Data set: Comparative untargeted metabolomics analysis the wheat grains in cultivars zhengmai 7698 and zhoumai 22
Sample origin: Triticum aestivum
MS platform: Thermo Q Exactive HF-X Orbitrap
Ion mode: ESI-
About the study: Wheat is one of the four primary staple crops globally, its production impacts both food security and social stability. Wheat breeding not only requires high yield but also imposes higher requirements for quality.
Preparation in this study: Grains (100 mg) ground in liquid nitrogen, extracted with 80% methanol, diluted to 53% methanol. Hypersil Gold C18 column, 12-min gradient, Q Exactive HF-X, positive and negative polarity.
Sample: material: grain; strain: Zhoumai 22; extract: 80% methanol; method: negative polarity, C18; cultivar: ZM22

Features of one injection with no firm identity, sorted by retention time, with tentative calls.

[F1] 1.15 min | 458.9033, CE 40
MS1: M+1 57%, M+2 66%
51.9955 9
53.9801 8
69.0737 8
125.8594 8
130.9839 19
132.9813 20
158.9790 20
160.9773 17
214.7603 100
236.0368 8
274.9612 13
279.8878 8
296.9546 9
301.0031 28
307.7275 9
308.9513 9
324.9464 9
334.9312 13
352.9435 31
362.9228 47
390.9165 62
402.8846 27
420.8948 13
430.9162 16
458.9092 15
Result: Reads as inorganic or metal-containing ion. (p = 0.65)

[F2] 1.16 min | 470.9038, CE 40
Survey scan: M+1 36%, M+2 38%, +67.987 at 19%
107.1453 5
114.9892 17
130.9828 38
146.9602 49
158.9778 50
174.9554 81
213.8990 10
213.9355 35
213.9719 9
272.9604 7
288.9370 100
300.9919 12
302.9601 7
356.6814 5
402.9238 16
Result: Reads as inorganic or metal-containing ion. (p = 0.80)

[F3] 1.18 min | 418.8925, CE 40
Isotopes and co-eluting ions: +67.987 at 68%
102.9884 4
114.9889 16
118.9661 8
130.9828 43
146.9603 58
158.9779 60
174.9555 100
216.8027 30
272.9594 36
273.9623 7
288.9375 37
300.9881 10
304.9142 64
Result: Reads as inorganic or metal-containing ion. (p = 0.80)
